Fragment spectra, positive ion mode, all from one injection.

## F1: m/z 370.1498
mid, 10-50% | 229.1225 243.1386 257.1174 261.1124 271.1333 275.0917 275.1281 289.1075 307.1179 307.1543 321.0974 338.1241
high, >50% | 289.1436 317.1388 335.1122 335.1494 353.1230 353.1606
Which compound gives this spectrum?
Precursor loses NH3 to 353.1230, CH4O to 338.1241, H2O + NH3 to 335.1122. Best ion formula, uncertain: C17H24NO8+. Retention 4.9 min.

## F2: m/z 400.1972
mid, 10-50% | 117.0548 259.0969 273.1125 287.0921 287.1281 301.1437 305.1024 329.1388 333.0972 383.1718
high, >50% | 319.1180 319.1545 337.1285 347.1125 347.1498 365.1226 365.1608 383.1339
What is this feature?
Precursor loses NH3 to 383.1718, H2O + NH3 to 365.1608. C19H30NO8+; most likely C19H26O8 as [M+NH4]+. No structure assigned. Retention 4.6 min.

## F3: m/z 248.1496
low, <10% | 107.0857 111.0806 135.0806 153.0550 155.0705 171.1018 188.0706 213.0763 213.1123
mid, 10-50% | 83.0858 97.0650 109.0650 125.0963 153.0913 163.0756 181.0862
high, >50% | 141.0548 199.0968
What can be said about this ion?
Main product ions: 199.0968 C10H15O4+, 97.0650 C6H9O+, 83.0858 C6H11+. C11H22NO5+; most likely C11H18O5 as [M+NH4]+. No structure assigned. Retention 4.7 min.

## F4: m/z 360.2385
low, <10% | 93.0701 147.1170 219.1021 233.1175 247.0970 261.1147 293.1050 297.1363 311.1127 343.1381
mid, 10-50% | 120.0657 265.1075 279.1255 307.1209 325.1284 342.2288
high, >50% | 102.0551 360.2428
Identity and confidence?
Precursor loses H2O to 342.2288. By mass alone: 147.1170 C11H15+, 120.0657 C4H10NO3+, 102.0551 C4H8NO2+, 93.0701 C7H9+. No formula scored well. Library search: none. Retention 4.7 min.

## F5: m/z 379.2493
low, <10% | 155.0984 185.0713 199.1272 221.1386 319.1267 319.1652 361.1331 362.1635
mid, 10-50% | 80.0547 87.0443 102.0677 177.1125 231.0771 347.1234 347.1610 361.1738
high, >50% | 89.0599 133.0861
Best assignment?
Best ion formula, uncertain: C22H35O5+. Retention 4.8 min.

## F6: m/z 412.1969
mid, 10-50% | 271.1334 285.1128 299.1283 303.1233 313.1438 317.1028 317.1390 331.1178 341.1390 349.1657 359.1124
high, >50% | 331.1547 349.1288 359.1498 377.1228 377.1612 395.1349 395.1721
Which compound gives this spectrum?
C20H30NO8+; most likely C20H26O8 as [M+NH4]+. No structure assigned. Retention 4.6 min.

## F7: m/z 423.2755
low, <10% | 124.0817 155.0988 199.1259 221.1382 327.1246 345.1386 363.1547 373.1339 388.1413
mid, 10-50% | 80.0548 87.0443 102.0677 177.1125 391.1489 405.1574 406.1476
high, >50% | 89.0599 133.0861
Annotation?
By mass alone: 133.0861 C6H13O3+, 89.0599 C4H9O2+, 87.0443 C4H7O2+. Possible markers: 133.0861 (polyethylene glycol unit), 89.0599 (polyethylene glycol unit). Candidate ion formulas, none certain: C24H39O6+, score 0.17. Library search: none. Retention 5.0 min.

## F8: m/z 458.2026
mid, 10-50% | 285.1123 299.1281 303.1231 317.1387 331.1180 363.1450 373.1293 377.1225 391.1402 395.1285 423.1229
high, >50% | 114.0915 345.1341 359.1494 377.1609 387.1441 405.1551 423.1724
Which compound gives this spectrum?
The ion is C21H32NO10+. Retention 4.8 min.

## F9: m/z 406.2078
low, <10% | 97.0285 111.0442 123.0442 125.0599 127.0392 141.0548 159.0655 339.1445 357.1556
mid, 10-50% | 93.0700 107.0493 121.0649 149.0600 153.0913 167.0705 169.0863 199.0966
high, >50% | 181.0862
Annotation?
Best ion formula, uncertain: C18H32NO9+. The call may need more than this one scan. Retention 4.6 min.

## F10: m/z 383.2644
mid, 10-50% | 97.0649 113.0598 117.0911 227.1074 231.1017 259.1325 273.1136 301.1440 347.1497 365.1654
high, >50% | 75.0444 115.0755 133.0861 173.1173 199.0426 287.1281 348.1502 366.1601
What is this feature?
C18H39O8+; most likely C18H38O8 as [M+H]+. No structure assigned. Some main peaks are unassigned, so the spectrum may be mixed. Retention 5.1 min.

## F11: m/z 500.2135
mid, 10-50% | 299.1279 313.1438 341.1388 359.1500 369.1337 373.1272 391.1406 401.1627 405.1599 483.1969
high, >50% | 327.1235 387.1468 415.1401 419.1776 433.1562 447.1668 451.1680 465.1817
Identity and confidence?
Best ion formula, uncertain: C23H34NO11+. Retention 5.2 min.

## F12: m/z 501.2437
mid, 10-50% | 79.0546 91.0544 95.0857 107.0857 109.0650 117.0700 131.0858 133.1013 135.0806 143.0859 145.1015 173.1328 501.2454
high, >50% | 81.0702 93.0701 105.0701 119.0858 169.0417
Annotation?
By mass alone: 145.1015 C11H13+, 119.0858 C9H11+, 105.0701 C8H9+, 93.0701 C7H9+, 81.0702 C6H9+. Candidate ion formulas, none certain: C25H42O6PS+, score 0.11. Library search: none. Retention 5.1 min.

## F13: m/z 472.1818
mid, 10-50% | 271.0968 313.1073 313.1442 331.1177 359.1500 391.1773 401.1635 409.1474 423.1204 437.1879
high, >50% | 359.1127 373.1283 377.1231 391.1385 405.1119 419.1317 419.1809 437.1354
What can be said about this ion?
Peaks explained: 391.1385 C20H23O8+, 377.1231 C19H21O8+, 373.1283 C20H21O7+, 359.1500 C20H23O6+, 359.1127 C19H19O7+, 331.1177 C18H19O6+. C21H30NO11+; most likely C21H26O11 as [M+NH4]+. No structure assigned. Retention 4.9 min.

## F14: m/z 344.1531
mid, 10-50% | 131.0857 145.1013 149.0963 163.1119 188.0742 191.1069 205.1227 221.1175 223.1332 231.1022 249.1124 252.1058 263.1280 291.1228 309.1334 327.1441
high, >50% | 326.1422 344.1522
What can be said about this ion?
Reads as calcium adduct ion (CaC10H30N3O5S+). Retention 5.0 min.

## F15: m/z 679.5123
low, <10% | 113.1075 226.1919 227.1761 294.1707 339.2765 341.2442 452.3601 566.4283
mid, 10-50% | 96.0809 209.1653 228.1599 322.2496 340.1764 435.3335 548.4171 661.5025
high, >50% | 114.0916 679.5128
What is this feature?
Precursor loses H2O to 661.5025. Best ion formula, uncertain: C36H67N6O6+. A better scan would help confirm this. Retention 5.0 min.

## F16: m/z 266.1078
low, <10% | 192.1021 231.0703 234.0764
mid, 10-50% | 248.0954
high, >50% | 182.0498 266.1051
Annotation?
No formula scored well. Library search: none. Retention 4.5 min.

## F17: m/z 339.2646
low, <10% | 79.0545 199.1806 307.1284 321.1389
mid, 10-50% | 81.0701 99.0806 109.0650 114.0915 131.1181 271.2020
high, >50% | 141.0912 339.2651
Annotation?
Precursor loses C5H8 to 271.2020. Peaks explained: 141.0912 C8H13O2+, 81.0701 C6H9+. Best ion formula, uncertain: C19H35N2O3+. Retention 4.8 min.

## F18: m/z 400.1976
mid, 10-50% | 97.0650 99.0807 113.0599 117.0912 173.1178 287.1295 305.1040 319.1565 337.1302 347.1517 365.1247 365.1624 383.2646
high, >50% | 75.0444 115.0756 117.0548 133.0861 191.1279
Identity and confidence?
Fragment formulas: 133.0861 C6H13O3+, 117.0548 C5H9O3+. C19H30NO8+; most likely C19H26O8 as [M+NH4]+. No structure assigned. Retention 5.0 min.

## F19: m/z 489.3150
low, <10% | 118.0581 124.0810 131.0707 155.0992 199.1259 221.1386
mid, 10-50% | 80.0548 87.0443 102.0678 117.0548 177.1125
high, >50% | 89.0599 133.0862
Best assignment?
By mass alone: 133.0862 C6H13O3+, 117.0548 C5H9O3+, 89.0599 C4H9O2+, 87.0443 C4H7O2+. Possible markers: 133.0862 (polyethylene glycol unit), 89.0599 (polyethylene glycol unit). No formula scored well. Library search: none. Retention 5.3 min.

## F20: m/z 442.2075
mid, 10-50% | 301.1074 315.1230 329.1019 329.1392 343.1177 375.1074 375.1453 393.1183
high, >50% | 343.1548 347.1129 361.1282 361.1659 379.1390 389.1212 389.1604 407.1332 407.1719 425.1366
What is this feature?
C21H32NO9+; most likely C21H28O9 as [M+NH4]+. No structure assigned. Retention 4.8 min.

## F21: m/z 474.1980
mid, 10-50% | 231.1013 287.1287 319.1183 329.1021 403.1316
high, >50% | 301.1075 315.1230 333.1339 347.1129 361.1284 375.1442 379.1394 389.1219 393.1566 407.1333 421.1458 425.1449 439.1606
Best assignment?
Precursor loses H2O + NH3 to 439.1606. C21H32NO11+; most likely C21H28O11 as [M+NH4]+. No structure assigned. Retention 5.1 min.

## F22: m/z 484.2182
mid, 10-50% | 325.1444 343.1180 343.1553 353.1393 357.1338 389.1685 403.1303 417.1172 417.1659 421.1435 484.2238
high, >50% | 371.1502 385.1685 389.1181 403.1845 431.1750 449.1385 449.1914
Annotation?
The ion is C23H34NO10+. Some main peaks are unassigned, so the spectrum may be mixed. Retention 5.2 min.

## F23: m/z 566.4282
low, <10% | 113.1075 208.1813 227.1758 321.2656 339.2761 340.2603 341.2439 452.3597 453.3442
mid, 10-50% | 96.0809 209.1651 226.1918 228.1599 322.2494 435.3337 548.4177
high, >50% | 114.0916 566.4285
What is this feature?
Precursor loses H2O to 548.4177. Fragments: 548.4177 C30H54N5O4+, 209.1651 C12H21N2O+, 114.0916 C6H12NO+. Tentatively O=C1CCCCCNC(=O)CCCCCNC(=O)CCCCCNC(=O)CCCCCNC(=O)CCCCCN1 (C30H55N5O5, [M+H]+). Retention 4.7 min.
Ranked candidates for C30H55N5O5 [M+H]+: O=C1CCCCCNC(=O)CCCCCNC(=O)CCCCCNC(=O)CCCCCNC(=O)CCCCCN1 (0.58) | something else (0.42)

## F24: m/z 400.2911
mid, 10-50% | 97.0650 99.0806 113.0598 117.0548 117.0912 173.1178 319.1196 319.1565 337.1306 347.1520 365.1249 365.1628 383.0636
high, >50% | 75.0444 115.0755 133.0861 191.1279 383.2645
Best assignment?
Precursor loses NH3 to 383.2645. Tentatively CC(O)COC(C)COCC(COCC(C)OC(C)CO)OCC(C)O or a related isomer (C18H38O8, [M+NH4]+). Retention 5.0 min.

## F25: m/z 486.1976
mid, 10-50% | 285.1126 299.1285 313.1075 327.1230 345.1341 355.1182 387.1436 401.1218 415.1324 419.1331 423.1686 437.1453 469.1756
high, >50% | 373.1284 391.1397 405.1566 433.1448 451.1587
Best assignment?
The ion is C22H32NO11+. Retention 4.9 min.

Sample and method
Source given for the study: Ocean Environmental Samples
Mass spectrometer: Q Exactive
Sample: setting: ocean, CCE P2107 cruise; method: Q Exactive
Dataset: 220420 CCEP2107JA EnvMetabOrbi
